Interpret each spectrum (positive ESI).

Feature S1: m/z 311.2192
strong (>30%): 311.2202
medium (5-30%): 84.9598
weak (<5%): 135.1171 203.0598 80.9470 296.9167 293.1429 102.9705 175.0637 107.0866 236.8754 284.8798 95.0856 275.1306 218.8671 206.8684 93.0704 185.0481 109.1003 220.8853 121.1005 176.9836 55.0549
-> Small ions: 95.0856 C7H11+, 93.0704 C7H9+. Observed at 814 s. CE 32.

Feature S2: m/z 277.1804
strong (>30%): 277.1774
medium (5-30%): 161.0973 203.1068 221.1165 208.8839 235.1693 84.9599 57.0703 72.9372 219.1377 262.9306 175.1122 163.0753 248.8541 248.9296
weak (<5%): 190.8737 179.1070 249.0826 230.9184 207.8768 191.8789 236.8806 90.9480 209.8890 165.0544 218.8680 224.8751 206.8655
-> Neutral losses: C2H2O to 235.1693. Small ions: 57.0703 C4H9+. Observed at 815 s. CE 32.

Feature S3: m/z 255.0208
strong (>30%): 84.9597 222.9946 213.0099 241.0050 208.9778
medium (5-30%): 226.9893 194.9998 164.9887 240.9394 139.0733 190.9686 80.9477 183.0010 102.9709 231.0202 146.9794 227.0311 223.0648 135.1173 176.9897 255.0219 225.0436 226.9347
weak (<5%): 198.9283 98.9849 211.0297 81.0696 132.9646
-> Probably not a sample metabolite as such: calcium adduct ion, CaC6H15O6S+. Confidence 0.57. Observed at 815 s. CE 32.

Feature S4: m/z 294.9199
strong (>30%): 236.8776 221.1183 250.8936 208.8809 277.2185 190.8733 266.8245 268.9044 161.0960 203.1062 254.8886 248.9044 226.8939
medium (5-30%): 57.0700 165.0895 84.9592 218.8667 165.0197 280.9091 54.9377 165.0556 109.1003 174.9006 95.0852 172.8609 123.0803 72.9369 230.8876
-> Likely inorganic or metal-containing ion. This scan alone may not settle the call. Confidence 0.78. The spectrum may be mixed. Observed at 815 s. CE 32.

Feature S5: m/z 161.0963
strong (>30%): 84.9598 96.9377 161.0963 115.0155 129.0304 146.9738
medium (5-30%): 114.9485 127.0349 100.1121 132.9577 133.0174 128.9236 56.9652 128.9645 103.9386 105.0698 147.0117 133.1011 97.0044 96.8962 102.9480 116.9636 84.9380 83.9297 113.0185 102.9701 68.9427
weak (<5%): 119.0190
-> Best ion formula, uncertain: C11H13O+. Possibly formed in the source. Some main peaks are unassigned, so the spectrum may be mixed. The spectrum may be mixed. Observed at 815 s. CE 32.

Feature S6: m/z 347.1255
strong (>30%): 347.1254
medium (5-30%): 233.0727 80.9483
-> Best ion formula, uncertain: C20H20NaO4+. This ion alone may not settle the call. Observed at 816 s. CE 32.

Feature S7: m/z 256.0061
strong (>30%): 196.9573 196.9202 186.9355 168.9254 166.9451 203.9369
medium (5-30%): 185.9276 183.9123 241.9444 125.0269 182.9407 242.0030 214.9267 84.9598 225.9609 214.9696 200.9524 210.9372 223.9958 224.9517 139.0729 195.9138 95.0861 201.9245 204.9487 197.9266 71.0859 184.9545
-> Likely inorganic or metal-containing ion. Confidence 0.80. Observed at 816 s. CE 32.

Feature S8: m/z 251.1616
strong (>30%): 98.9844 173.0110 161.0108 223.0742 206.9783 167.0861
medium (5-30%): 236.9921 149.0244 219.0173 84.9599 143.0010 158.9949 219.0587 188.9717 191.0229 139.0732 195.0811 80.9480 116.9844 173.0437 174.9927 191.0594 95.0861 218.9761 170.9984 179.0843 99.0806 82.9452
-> Best ion formula, uncertain: C13H24NaO3+. This ion alone may not settle the call. Some main peaks are unassigned, so the spectrum may be mixed. The spectrum may be mixed. Observed at 816 s. CE 32.

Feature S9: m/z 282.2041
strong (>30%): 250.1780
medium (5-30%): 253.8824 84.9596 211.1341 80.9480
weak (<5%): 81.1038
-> Best ion formula, uncertain: C14H29NNaO3+. This scan alone may not settle the call. Confidence 0.78. Observed at 816 s. CE 32.
Annotated peaks: 250.1780 = C13H25NNaO2+ loss of CH4O

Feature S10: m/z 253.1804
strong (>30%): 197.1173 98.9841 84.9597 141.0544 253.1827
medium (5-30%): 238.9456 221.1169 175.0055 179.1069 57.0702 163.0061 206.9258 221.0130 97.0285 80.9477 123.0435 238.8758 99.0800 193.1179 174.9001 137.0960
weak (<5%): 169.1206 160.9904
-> Best ion formula, uncertain: C15H25O3+. Confidence 0.66. The spectrum may be mixed. Observed at 816 s. CE 32.
Annotated peaks: 253.1827 = C15H25O3+ (precursor); 197.1173 = C11H17O3+ loss of C4H8; 179.1069 = C11H15O2+ loss of C4H10O; 141.0544 = C7H9O3+ loss of C8H16; 137.0960 = C9H13O+ loss of C6H12O2; 123.0435 = C7H7O2+ loss of C8H18O; 99.0800 = C6H11O+ loss of C9H14O2; 97.0285 = C5H5O2+ loss of C10H20O; 57.0702 = C4H9+ loss of C11H16O3

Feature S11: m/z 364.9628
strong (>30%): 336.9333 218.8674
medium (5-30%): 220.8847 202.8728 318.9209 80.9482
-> Likely inorganic or metal-containing ion. Confidence 0.80. Observed at 817 s. CE 32.

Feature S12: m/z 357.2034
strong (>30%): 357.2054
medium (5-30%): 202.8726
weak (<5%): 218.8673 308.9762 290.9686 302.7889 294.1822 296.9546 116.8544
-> Best ion formula, uncertain: C20H30NaO4+. This scan alone may not settle the call. The spectrum may be mixed. Observed at 817 s. CE 32.

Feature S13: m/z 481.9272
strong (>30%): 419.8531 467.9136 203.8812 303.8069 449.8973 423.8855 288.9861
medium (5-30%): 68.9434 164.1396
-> Likely inorganic or metal-containing ion. Confidence 0.65. Observed at 817 s. CE 32.

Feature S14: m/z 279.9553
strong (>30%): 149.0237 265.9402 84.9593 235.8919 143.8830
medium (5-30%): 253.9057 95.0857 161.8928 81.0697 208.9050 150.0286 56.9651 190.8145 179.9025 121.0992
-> Likely inorganic or metal-containing ion. Confidence 0.80. The spectrum may be mixed. Observed at 817 s. CE 32.

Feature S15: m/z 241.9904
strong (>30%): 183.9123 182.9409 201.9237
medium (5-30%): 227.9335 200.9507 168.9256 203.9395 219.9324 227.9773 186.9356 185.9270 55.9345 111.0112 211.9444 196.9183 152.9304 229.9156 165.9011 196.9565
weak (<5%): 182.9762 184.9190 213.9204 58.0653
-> Likely inorganic or metal-containing ion. Confidence 0.80. The spectrum may be mixed. Observed at 817 s. CE 32.

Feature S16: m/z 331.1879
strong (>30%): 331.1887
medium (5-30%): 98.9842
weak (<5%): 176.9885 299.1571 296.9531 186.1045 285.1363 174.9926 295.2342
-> Best ion formula, uncertain: C18H28NaO4+. This scan alone may not settle the call. Observed at 817 s. CE 32.

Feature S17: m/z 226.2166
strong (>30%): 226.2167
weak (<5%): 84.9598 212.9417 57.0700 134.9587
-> Best ion formula, uncertain: C14H28NO+. This ion alone may not settle the call. Observed at 818 s. CE 32.

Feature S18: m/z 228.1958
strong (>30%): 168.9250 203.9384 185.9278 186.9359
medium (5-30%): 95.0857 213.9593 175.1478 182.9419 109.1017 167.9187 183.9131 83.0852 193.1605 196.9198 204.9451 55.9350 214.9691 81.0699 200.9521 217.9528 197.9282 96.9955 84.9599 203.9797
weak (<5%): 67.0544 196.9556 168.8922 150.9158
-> Best ion formula, uncertain: C13H26NO2+. This spectrum alone may not be enough to confirm it. Some main peaks are unassigned, so the spectrum may be mixed. The spectrum may be mixed. Observed at 818 s. CE 32.

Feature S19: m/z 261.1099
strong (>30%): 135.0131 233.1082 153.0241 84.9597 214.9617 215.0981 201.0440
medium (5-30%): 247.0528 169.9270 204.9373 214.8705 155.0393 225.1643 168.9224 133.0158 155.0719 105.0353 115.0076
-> The ion is C13H18NaO4+. This ion alone may not settle the call. The spectrum may be mixed. Observed at 818 s. CE 32.

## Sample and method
Sample origin: Homo sapiens
Instrument: Thermo Q Exactive HF-X Orbitrap
Study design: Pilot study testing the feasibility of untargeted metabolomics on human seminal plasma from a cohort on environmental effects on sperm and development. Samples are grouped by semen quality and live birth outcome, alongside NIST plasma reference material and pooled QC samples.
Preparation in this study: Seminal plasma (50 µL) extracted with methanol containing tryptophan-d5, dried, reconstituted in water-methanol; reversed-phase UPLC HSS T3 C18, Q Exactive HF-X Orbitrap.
Sample: clinical group: low semen quality; birth outcome: Not-live birth; material: seminal plasma; seminal quality: LSQ
Study: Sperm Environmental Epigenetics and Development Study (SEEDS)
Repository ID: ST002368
